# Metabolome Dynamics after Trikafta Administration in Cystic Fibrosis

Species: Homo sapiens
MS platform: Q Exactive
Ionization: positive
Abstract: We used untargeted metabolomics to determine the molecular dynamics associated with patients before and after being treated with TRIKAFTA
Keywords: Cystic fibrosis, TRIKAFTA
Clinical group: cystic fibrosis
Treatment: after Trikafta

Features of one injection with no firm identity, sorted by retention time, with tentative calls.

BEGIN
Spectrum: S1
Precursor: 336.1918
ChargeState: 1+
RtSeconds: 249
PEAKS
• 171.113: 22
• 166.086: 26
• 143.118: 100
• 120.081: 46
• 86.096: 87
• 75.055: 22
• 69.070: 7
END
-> Tentatively Gly-Leu-Phe, CC(C)CC(NC(=O)CN)C(=O)NC(Cc1ccccc1)C(=O)O or a related isomer (C17H25N3O4, [M+H]+).
Ranked candidates for C17H25N3O4 [M+H]+: Gly-Ile-Phe, CCC(C)C(NC(=O)CN)C(=O)NC(Cc1ccccc1)C(=O)O: 0.22; Gly-Leu-Phe, CC(C)CC(NC(=O)CN)C(=O)NC(Cc1ccccc1)C(=O)O: 0.19; not listed: 0.59
Fragment ions: 69.070: C5H9+; 75.055: C2H7N2O+; 86.096: C5H12N+; 120.081: C8H10N+; 143.118: C7H15N2O+; 166.086: C9H12NO2+; 171.113: C8H15N2O2+

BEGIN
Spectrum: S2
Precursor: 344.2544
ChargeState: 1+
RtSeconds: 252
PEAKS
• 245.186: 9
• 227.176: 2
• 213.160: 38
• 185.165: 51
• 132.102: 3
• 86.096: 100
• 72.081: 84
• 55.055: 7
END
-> Tentatively Val-Leu-Ile, CCC(C)C(NC(=O)C(CC(C)C)NC(=O)C(N)C(C)C)C(=O)O or a related isomer (C17H33N3O4, [M+H]+). Likely class: Polypeptides.
Ranked candidates for C17H33N3O4 [M+H]+: Val-Ile-Ile, CCC(C)C(NC(=O)C(NC(=O)C(N)C(C)C)C(C)CC)C(=O)O: 0.06; Val-Ile-Leu, CCC(C)C(NC(=O)C(N)C(C)C)C(=O)NC(CC(C)C)C(=O)O: 0.04; Val-Leu-Ile, CCC(C)C(NC(=O)C(CC(C)C)NC(=O)C(N)C(C)C)C(=O)O: 0.03; not listed: 0.87
Fragment ions: 55.055: C4H7+; 72.081: C4H10N+; 86.096: C5H12N+; 185.165: C10H21N2O+; 213.160: C11H21N2O2+; 245.186: C12H25N2O3+ (C5H9NO lost)

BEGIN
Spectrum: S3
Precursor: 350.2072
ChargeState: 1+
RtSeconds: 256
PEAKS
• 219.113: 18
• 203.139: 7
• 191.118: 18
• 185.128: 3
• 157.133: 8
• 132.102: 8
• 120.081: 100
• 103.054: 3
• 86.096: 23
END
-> Tentatively Ala-Phe-Ile, CCC(C)C(NC(=O)C(Cc1ccccc1)NC(=O)C(C)N)C(=O)O or a related isomer (C18H27N3O4, [M+H]+).
Ranked candidates for C18H27N3O4 [M+H]+: Ala-Phe-Leu, CC(C)CC(NC(=O)C(Cc1ccccc1)NC(=O)C(C)N)C(=O)O: 0.16; Ala-Phe-Ile, CCC(C)C(NC(=O)C(Cc1ccccc1)NC(=O)C(C)N)C(=O)O: 0.12; not listed: 0.72
Fragment ions: 86.096: C5H12N+; 120.081: C8H10N+; 132.102: C6H14NO2+; 157.133: C8H17N2O+; 191.118: C11H15N2O+; 203.139: C9H19N2O3+; 219.113: C12H15N2O2+

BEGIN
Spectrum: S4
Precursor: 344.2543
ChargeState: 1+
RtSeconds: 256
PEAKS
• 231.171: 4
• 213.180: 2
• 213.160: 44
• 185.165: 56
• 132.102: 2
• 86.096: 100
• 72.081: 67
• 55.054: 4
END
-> Tentatively Val-Leu-Ile, CCC(C)C(NC(=O)C(CC(C)C)NC(=O)C(N)C(C)C)C(=O)O or a related isomer (C17H33N3O4, [M+H]+). Likely class: Polypeptides.
Ranked candidates for C17H33N3O4 [M+H]+: Val-Ile-Ile, CCC(C)C(NC(=O)C(NC(=O)C(N)C(C)C)C(C)CC)C(=O)O: 0.06; Val-Ile-Leu, CCC(C)C(NC(=O)C(N)C(C)C)C(=O)NC(CC(C)C)C(=O)O: 0.04; Val-Leu-Ile, CCC(C)C(NC(=O)C(CC(C)C)NC(=O)C(N)C(C)C)C(=O)O: 0.03; not listed: 0.87
Fragment ions: 55.054: C4H7+; 72.081: C4H10N+; 86.096: C5H12N+; 185.165: C10H21N2O+; 213.160: C11H21N2O2+; 231.171: C11H23N2O3+

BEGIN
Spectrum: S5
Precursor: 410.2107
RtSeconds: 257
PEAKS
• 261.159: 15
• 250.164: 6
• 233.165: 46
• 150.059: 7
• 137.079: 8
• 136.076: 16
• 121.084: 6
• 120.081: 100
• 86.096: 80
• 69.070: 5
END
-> C20H32N3O4S+; most likely C20H31N3O4S as [M+H]+. No structure assigned. Likely class: Polypeptides.
Ranked candidates for C20H31N3O4S [M+H]+: Leu-Phe-Met, CSCCC(NC(=O)C(Cc1ccccc1)NC(=O)C(N)CC(C)C)C(=O)O: 0.06; Ile-Phe-Met, CCC(C)C(N)C(=O)NC(Cc1ccccc1)C(=O)NC(CCSC)C(=O)O: 0.06; not listed: 0.88
Fragment ions: 69.070: C5H9+; 86.096: C5H12N+; 120.081: C8H10N+; 136.076: C8H10NO+; 150.059: C5H12NO2S+; 233.165: C14H21N2O+; 261.159: C15H21N2O2+

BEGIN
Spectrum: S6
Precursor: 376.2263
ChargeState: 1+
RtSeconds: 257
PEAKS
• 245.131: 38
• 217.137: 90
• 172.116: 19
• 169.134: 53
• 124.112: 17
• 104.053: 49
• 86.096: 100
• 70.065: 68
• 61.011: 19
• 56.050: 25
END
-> Fragments with one fitting formula: 169.134 C9H17N2O+, 124.112 C8H14N+, 86.096 C5H12N+, 70.065 C4H8N+, 56.050 C3H6N+. Formula candidates: C17H34N3O4S+, score 0.46. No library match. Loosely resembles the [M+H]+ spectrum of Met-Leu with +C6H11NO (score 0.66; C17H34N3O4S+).

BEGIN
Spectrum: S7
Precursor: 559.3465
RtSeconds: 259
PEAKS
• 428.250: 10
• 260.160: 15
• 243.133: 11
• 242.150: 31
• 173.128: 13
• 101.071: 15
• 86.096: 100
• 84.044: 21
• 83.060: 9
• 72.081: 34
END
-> C25H47N6O8+; most likely C25H46N6O8 as [M+H]+. No structure assigned. This scan alone may not settle the call.
Fragment ions: 72.081: C4H10N+; 83.060: C4H7N2+; 84.044: C4H6NO+; 86.096: C5H12N+; 101.071: C4H9N2O+; 173.128: C8H17N2O2+; 242.150: C11H20N3O3+; 243.133: C11H19N2O4+; 260.160: C11H22N3O4+; 428.250: C19H34N5O6+

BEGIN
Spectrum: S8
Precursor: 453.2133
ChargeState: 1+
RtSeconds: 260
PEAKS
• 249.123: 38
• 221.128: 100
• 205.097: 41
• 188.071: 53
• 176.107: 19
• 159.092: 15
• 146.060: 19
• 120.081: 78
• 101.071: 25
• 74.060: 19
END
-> Likely CC(O)C(N)C(=O)NC(Cc1ccccc1)C(=O)NC(Cc1c[nH]c2ccccc12)C(=O)O or a close isomer (C24H28N4O5, [M+H]+). Likely class: Polypeptides.
Ranked candidates for C24H28N4O5 [M+H]+: CC(O)C(N)C(=O)NC(Cc1ccccc1)C(=O)NC(Cc1c[nH]c2ccccc12)C(=O)O: 0.73; not listed: 0.27
Fragment ions: 74.060: C3H8NO+; 101.071: C4H9N2O+; 120.081: C8H10N+; 146.060: C9H8NO+; 159.092: C10H11N2+; 176.107: C11H14NO+; 188.071: C11H10NO2+; 205.097: C11H13N2O2+; 221.128: C12H17N2O2+; 249.123: C13H17N2O3+

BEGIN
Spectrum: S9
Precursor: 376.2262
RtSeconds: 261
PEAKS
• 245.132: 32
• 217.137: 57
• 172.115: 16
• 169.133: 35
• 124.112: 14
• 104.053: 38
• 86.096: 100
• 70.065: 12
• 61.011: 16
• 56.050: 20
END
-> Fragments with one fitting formula: 169.133 C9H17N2O+, 124.112 C8H14N+, 86.096 C5H12N+, 70.065 C4H8N+, 56.050 C3H6N+. Formula candidates: C17H34N3O4S+, score 0.46. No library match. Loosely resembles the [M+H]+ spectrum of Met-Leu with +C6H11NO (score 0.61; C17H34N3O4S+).

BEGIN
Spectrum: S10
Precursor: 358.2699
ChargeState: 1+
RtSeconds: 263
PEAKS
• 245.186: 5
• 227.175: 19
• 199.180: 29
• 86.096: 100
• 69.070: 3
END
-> C18H36N3O4+; most likely C18H35N3O4 as [M+H]+. No structure assigned.
Ranked candidates for C18H35N3O4 [M+H]+: Leu-leu-leu, CC(C)CC(N)C(=O)NC(CC(C)C)C(=O)NC(CC(C)C)C(=O)O: 0.15; Ile-Ile-Ile, CCC(C)C(N)C(=O)NC(C(=O)NC(C(=O)O)C(C)CC)C(C)CC: 0.04; not listed: 0.81
Fragment ions: 86.096: C5H12N+; 199.180: C11H23N2O+; 227.175: C12H23N2O2+; 245.186: C12H25N2O3+

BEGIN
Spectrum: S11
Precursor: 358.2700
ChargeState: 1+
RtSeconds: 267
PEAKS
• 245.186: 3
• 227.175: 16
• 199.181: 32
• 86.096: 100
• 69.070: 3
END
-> C18H36N3O4+; most likely C18H35N3O4 as [M+H]+. No structure assigned.
Ranked candidates for C18H35N3O4 [M+H]+: Leu-leu-leu, CC(C)CC(N)C(=O)NC(CC(C)C)C(=O)NC(CC(C)C)C(=O)O: 0.15; Ile-Ile-Ile, CCC(C)C(N)C(=O)NC(C(=O)NC(C(=O)O)C(C)CC)C(C)CC: 0.04; not listed: 0.81
Fragment ions: 86.096: C5H12N+; 199.181: C11H23N2O+; 227.175: C12H23N2O2+

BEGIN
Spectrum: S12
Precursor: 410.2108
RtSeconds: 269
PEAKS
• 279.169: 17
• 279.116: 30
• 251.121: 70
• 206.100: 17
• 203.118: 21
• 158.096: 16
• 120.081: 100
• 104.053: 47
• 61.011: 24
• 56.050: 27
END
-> C20H32N3O4S+; most likely C20H31N3O4S as [M+H]+. No structure assigned. Likely class: Polypeptides.
Ranked candidates for C20H31N3O4S [M+H]+: Met-Phe-Leu, CSCCC(N)C(=O)NC(Cc1ccccc1)C(=O)NC(CC(C)C)C(=O)O: 0.30; Met-Phe-Ile, CCC(C)C(NC(=O)C(Cc1ccccc1)NC(=O)C(N)CCSC)C(=O)O: 0.06; not listed: 0.64
Fragment ions: 56.050: C3H6N+; 61.011: C2H5S+; 104.053: C4H10NS+; 120.081: C8H10N+; 158.096: C11H12N+; 203.118: C12H15N2O+; 206.100: C12H16NS+; 251.121: C13H19N2OS+; 279.116: C14H19N2O2S+

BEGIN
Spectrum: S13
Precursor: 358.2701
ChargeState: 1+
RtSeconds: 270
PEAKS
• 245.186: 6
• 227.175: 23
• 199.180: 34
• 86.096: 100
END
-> C18H36N3O4+; most likely C18H35N3O4 as [M+H]+. No structure assigned.
Ranked candidates for C18H35N3O4 [M+H]+: Leu-leu-leu, CC(C)CC(N)C(=O)NC(CC(C)C)C(=O)NC(CC(C)C)C(=O)O: 0.15; Ile-Ile-Ile, CCC(C)C(N)C(=O)NC(C(=O)NC(C(=O)O)C(C)CC)C(C)CC: 0.04; not listed: 0.81
Fragment ions: 86.096: C5H12N+; 199.180: C11H23N2O+; 227.175: C12H23N2O2+; 245.186: C12H25N2O3+

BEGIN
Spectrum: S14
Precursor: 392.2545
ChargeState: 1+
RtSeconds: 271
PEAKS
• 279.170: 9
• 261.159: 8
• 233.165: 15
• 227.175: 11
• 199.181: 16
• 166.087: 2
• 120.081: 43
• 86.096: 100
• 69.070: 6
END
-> Tentatively Leu-Leu-Phe, CC(C)CC(N)C(=O)NC(CC(C)C)C(=O)NC(Cc1ccccc1)C(=O)O or a related isomer (C21H33N3O4, [M+H]+). Likely class: Polypeptides.
Ranked candidates for C21H33N3O4 [M+H]+: Leu-Leu-Phe, CC(C)CC(N)C(=O)NC(CC(C)C)C(=O)NC(Cc1ccccc1)C(=O)O: 0.21; Ile-Leu-Phe, CCC(C)C(N)C(=O)NC(CC(C)C)C(=O)NC(Cc1ccccc1)C(=O)O: 0.05; Leu-Ile-Phe, CCC(C)C(NC(=O)C(N)CC(C)C)C(=O)NC(Cc1ccccc1)C(=O)O: 0.05; Ile-Ile-Phe, CCC(C)C(N)C(=O)NC(C(=O)NC(Cc1ccccc1)C(=O)O)C(C)CC: 0.04; not listed: 0.65
Fragment ions: 69.070: C5H9+; 86.096: C5H12N+; 120.081: C8H10N+; 199.181: C11H23N2O+; 227.175: C12H23N2O2+; 233.165: C14H21N2O+; 261.159: C15H21N2O2+; 279.170: C15H23N2O3+

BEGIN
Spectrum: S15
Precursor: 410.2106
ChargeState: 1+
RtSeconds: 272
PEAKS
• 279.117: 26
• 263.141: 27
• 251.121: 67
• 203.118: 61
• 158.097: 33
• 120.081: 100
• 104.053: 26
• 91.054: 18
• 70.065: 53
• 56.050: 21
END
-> C20H32N3O4S+; most likely C20H31N3O4S as [M+H]+. No structure assigned. Likely class: Polypeptides.
Ranked candidates for C20H31N3O4S [M+H]+: Met-Phe-Leu, CSCCC(N)C(=O)NC(Cc1ccccc1)C(=O)NC(CC(C)C)C(=O)O: 0.30; Met-Phe-Ile, CCC(C)C(NC(=O)C(Cc1ccccc1)NC(=O)C(N)CCSC)C(=O)O: 0.06; not listed: 0.64
Fragment ions: 56.050: C3H6N+; 70.065: C4H8N+; 91.054: C7H7+; 104.053: C4H10NS+; 120.081: C8H10N+; 158.097: C11H12N+; 203.118: C12H15N2O+; 251.121: C13H19N2OS+; 279.117: C14H19N2O2S+

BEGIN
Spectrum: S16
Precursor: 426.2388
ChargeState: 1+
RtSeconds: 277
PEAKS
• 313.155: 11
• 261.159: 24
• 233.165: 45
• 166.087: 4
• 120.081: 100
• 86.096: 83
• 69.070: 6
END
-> Tentatively Leu-Phe-Phe, CC(C)CC(N)C(=O)NC(Cc1ccccc1)C(=O)NC(Cc1ccccc1)C(=O)O or a related isomer (C24H31N3O4, [M+H]+). Likely class: Polypeptides.
Ranked candidates for C24H31N3O4 [M+H]+: Phe-Leu-Phe, CC(C)CC(NC(=O)C(N)Cc1ccccc1)C(=O)NC(Cc1ccccc1)C(=O)O: 0.25; Leu-Phe-Phe, CC(C)CC(N)C(=O)NC(Cc1ccccc1)C(=O)NC(Cc1ccccc1)C(=O)O: 0.14; Phe-Phe-Leu, CC(C)CC(NC(=O)C(Cc1ccccc1)NC(=O)C(N)Cc1ccccc1)C(=O)O: 0.04; Phe-Ile-Phe, CCC(C)C(NC(=O)C(N)Cc1ccccc1)C(=O)NC(Cc1ccccc1)C(=O)O: 0.03; not listed: 0.54
Fragment ions: 69.070: C5H9+; 86.096: C5H12N+; 120.081: C8H10N+; 166.087: C9H12NO2+; 233.165: C14H21N2O+; 261.159: C15H21N2O2+; 313.155: C18H21N2O3+

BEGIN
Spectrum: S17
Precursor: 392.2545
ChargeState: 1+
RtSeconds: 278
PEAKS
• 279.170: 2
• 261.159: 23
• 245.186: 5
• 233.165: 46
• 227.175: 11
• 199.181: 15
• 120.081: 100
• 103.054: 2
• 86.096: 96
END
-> Tentatively Leu-Ile-Phe, CCC(C)C(NC(=O)C(N)CC(C)C)C(=O)NC(Cc1ccccc1)C(=O)O or a related isomer (C21H33N3O4, [M+H]+). Likely class: Polypeptides.
Ranked candidates for C21H33N3O4 [M+H]+: Leu-Leu-Phe, CC(C)CC(N)C(=O)NC(CC(C)C)C(=O)NC(Cc1ccccc1)C(=O)O: 0.14; Ile-Leu-Phe, CCC(C)C(N)C(=O)NC(CC(C)C)C(=O)NC(Cc1ccccc1)C(=O)O: 0.05; Ile-Ile-Phe, CCC(C)C(N)C(=O)NC(C(=O)NC(Cc1ccccc1)C(=O)O)C(C)CC: 0.04; Leu-Ile-Phe, CCC(C)C(NC(=O)C(N)CC(C)C)C(=O)NC(Cc1ccccc1)C(=O)O: 0.03; not listed: 0.74
Fragment ions: 86.096: C5H12N+; 120.081: C8H10N+; 199.181: C11H23N2O+; 227.175: C12H23N2O2+; 233.165: C14H21N2O+; 245.186: C12H25N2O3+; 261.159: C15H21N2O2+

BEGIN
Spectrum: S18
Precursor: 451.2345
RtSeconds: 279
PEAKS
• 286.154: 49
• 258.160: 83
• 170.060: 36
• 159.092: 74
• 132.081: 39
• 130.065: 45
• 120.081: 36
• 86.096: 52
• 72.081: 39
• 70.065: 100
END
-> Tentatively CC(C)C(NC(=O)C(N)Cc1c[nH]c2ccccc12)C(=O)NC(Cc1ccccc1)C(=O)O or a related isomer (C25H30N4O4, [M+H]+).
Ranked candidates for C25H30N4O4 [M+H]+: CC(C)C(NC(=O)C(N)Cc1c[nH]c2ccccc12)C(=O)NC(Cc1ccccc1)C(=O)O: 0.64; not listed: 0.36
Fragment ions: 70.065: C4H8N+; 72.081: C4H10N+; 86.096: C5H12N+; 120.081: C8H10N+; 130.065: C9H8N+; 132.081: C9H10N+; 159.092: C10H11N2+; 170.060: C11H8NO+; 258.160: C15H20N3O+; 286.154: C16H20N3O2+

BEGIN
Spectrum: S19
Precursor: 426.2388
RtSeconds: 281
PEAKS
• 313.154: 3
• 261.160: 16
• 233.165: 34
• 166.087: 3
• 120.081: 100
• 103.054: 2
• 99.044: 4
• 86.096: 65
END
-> Tentatively Leu-Phe-Phe, CC(C)CC(N)C(=O)NC(Cc1ccccc1)C(=O)NC(Cc1ccccc1)C(=O)O or a related isomer (C24H31N3O4, [M+H]+). Likely class: Polypeptides.
Ranked candidates for C24H31N3O4 [M+H]+: Phe-Leu-Phe, CC(C)CC(NC(=O)C(N)Cc1ccccc1)C(=O)NC(Cc1ccccc1)C(=O)O: 0.25; Leu-Phe-Phe, CC(C)CC(N)C(=O)NC(Cc1ccccc1)C(=O)NC(Cc1ccccc1)C(=O)O: 0.14; Phe-Phe-Leu, CC(C)CC(NC(=O)C(Cc1ccccc1)NC(=O)C(N)Cc1ccccc1)C(=O)O: 0.04; Phe-Ile-Phe, CCC(C)C(NC(=O)C(N)Cc1ccccc1)C(=O)NC(Cc1ccccc1)C(=O)O: 0.03; not listed: 0.54
Fragment ions: 86.096: C5H12N+; 99.044: C5H7O2+; 120.081: C8H10N+; 233.165: C14H21N2O+; 261.160: C15H21N2O2+

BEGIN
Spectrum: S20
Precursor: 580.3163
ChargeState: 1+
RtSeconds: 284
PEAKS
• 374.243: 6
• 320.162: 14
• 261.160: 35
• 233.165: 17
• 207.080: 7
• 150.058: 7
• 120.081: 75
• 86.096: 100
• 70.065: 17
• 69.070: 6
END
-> C28H46N5O6S+; most likely C28H45N5O6S as [M+H]+. No structure assigned.
Ranked candidates for C28H45N5O6S [M+H]+: CCC(C)C(N)C(=O)NC(Cc1ccccc1)C(=O)NCC(=O)NC(CC(C)C)C(=O)NC(CCSC)C(=O)O (in silico): 0.13; not listed: 0.87
Fragment ions: 69.070: C5H9+; 70.065: C4H8N+; 86.096: C5H12N+; 120.081: C8H10N+; 150.058: C5H12NO2S+; 233.165: C14H21N2O+; 261.160: C15H21N2O2+; 320.162: C18H24O5+•; 374.243: C21H32N3O3+

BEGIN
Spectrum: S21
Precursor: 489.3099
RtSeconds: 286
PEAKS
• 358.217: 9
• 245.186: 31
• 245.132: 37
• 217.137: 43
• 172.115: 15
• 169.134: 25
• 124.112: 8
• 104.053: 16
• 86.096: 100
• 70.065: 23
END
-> C23H45N4O5S+; most likely C23H44N4O5S as [M+H]+. No structure assigned. This scan alone may not settle the call.
Fragment ions: 70.065: C4H8N+; 86.096: C5H12N+; 104.053: C4H10NS+; 124.112: C8H14N+; 169.134: C9H17N2O+; 172.115: C9H18NS+; 217.137: C10H21N2OS+; 245.186: C12H25N2O3+; 358.217: C17H32N3O3S+

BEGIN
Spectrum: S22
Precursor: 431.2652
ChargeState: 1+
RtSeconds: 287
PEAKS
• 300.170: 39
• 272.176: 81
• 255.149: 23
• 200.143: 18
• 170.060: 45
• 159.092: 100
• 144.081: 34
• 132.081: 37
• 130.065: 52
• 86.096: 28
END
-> Tentatively CCC(C)C(NC(=O)C(N)Cc1c[nH]c2ccccc12)C(=O)NC(CC(C)C)C(=O)O or a related isomer (C23H34N4O4, [M+H]+).
Ranked candidates for C23H34N4O4 [M+H]+: CCC(C)C(NC(=O)C(N)Cc1c[nH]c2ccccc12)C(=O)NC(CC(C)C)C(=O)O: 0.13; CCC(C)C(NC(=O)C(CC(C)C)NC(=O)C(N)Cc1c[nH]c2ccccc12)C(=O)O: 0.11; CCC(C)C(NC(=O)C(NC(=O)C(N)Cc1c[nH]c2ccccc12)C(C)CC)C(=O)O: 0.09; CC(C)CC(NC(=O)C(CC(C)C)NC(=O)C(N)Cc1c[nH]c2ccccc12)C(=O)O: 0.09; not listed: 0.58
Fragment ions: 86.096: C5H12N+; 130.065: C9H8N+; 132.081: C9H10N+; 144.081: C10H10N+; 159.092: C10H11N2+; 170.060: C11H8NO+; 200.143: C14H18N+; 255.149: C16H19N2O+; 272.176: C16H22N3O+; 300.170: C17H22N3O2+

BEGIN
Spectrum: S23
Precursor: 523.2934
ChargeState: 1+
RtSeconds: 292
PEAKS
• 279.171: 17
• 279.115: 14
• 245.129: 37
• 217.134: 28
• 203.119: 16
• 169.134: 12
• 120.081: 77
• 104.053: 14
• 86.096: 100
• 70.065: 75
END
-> Fragments with one fitting formula: 169.134 C9H17N2O+, 120.081 C8H10N+, 86.096 C5H12N+, 70.065 C4H8N+. No formula scored well. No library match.

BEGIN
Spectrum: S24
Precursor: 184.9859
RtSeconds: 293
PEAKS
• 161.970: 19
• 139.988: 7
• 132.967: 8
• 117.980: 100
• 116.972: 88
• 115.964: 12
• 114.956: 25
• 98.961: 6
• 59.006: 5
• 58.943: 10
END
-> Likely inorganic or metal-containing ion.

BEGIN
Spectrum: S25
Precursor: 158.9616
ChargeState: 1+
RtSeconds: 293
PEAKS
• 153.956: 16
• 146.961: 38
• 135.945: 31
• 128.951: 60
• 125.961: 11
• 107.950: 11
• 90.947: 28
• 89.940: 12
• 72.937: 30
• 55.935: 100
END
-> Likely inorganic or metal-containing ion.

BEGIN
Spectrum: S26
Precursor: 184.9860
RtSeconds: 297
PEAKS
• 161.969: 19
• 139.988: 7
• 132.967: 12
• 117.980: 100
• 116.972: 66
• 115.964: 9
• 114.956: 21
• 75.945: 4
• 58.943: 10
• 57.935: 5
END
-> Likely inorganic or metal-containing ion.

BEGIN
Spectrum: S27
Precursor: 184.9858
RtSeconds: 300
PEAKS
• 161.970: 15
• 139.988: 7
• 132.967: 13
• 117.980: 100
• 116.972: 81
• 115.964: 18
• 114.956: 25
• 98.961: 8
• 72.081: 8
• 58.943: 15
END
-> Likely inorganic or metal-containing ion.

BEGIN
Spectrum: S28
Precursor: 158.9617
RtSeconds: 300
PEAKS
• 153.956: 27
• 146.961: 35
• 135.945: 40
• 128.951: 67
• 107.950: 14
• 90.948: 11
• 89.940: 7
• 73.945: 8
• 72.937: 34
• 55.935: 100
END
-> Likely inorganic or metal-containing ion.

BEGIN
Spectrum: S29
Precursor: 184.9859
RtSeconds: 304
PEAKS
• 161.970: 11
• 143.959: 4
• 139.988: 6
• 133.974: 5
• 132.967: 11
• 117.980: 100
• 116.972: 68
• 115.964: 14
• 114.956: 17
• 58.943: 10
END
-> Likely inorganic or metal-containing ion.

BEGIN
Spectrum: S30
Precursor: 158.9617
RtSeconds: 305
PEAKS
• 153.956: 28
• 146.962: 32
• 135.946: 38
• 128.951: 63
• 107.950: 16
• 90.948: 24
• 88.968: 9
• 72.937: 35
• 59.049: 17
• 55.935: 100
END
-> Likely inorganic or metal-containing ion.

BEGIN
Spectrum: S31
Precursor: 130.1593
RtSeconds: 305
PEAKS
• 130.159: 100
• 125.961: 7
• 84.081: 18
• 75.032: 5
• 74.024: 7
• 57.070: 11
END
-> Best ion formula, uncertain: C8H20N+.

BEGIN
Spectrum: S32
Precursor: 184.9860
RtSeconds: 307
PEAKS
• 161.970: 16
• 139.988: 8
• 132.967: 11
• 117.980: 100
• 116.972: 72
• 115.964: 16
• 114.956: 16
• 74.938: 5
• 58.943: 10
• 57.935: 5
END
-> Likely inorganic or metal-containing ion.

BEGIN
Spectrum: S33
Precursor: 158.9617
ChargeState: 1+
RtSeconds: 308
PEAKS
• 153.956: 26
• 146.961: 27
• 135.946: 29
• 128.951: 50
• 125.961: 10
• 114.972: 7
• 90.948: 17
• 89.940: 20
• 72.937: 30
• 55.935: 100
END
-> Likely inorganic or metal-containing ion.

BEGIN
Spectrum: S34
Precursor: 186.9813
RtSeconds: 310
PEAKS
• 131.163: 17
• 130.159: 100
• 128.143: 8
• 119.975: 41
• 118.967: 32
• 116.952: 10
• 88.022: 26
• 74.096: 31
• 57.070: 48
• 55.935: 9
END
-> Likely inorganic or metal-containing ion. This scan alone may not settle the call.
